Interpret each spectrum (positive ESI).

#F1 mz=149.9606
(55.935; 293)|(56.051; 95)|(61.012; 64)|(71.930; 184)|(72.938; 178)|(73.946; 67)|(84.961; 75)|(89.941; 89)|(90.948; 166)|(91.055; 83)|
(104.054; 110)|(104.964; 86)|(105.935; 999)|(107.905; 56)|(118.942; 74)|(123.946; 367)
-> Likely inorganic or metal-containing ion. Estimated probability 0.80. It comes off at 2.0 min. Collision energy 30.

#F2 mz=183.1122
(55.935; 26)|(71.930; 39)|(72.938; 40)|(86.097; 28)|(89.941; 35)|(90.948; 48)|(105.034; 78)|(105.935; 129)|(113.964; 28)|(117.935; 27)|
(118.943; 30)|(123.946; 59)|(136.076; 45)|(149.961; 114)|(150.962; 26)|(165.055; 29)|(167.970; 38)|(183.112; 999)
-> Small ions: 136.076 C8H10NO+, 86.097 C5H12N+. Possible markers: 136.076 (tyrosine immonium), 86.097 (leucine or isoleucine immonium). It comes off at 2.2 min. Collision energy 30.

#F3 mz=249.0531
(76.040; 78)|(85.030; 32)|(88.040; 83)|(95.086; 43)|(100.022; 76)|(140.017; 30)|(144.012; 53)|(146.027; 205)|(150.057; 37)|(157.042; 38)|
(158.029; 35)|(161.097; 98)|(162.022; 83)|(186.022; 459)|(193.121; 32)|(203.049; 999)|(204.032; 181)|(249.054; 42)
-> Likely formula C8H12N2O5S ([M+H]+, ion C8H13N2O5S+). Class: Carboxylic acids and derivatives. A better scan would help confirm this. Estimated probability 0.81. It comes off at 2.2 min. Collision energy 30.
Annotated peaks: 249.054 = precursor; 204.032 = C7H10NO4S+; 203.049 = C7H11N2O3S+; 186.022 = C7H8NO3S+; 162.022 = C5H8NO3S+; 146.027 = C5H8NO2S+; 144.012 = C5H6NO2S+; 100.022 = C4H6NS+; 95.086 = C7H11+; 88.040 = C3H6NO2+; 76.040 = C2H6NO2+

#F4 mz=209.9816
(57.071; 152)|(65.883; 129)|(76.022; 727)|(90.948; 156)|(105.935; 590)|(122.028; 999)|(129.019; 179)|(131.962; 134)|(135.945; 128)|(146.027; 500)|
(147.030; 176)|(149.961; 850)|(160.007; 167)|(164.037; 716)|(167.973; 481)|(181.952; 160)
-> Likely inorganic or metal-containing ion. A better scan would help confirm this. Estimated probability 0.78. It comes off at 2.2 min. Collision energy 30.

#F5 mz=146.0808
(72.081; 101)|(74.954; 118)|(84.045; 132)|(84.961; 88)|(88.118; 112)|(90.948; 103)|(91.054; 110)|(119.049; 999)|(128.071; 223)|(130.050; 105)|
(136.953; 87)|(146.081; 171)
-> Likely formula C6H11NO3 ([M+H]+, ion C6H12NO3+). Some main peaks are unassigned, so the spectrum may be mixed. It comes off at 2.2 min. Collision energy 30.

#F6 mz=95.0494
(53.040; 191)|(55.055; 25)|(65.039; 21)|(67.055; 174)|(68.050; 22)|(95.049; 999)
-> Neutral losses: CO to 67.055, CH2O to 65.039, C2H2O to 53.040. Small ions: 65.039 C5H5+. It comes off at 2.3 min. Collision energy 30.

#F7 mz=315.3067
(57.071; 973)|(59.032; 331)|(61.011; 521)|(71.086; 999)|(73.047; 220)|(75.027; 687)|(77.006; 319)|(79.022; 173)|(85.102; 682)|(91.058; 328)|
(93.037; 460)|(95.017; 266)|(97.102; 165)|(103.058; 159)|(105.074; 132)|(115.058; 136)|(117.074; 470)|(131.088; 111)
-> Small ions: 97.102 C7H13+, 85.102 C6H13+. It comes off at 2.4 min. Collision energy 30.

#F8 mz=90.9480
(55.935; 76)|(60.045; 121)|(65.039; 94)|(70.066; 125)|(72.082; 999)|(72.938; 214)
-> Neutral losses: H2O to 72.938. It comes off at 2.4 min. Collision energy 30.

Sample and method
Organism or sample type: Homo sapiens
Acquired on: Agilent 6545 QTOF
Preparation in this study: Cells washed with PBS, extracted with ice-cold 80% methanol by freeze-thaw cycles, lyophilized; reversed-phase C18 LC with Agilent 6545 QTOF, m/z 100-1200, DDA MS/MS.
Strain: MDA-MB-231
Material: breast cancer cells
Genotype: KDM2B knockdown (shKDM2B)
Extract: 80% methanol
Sample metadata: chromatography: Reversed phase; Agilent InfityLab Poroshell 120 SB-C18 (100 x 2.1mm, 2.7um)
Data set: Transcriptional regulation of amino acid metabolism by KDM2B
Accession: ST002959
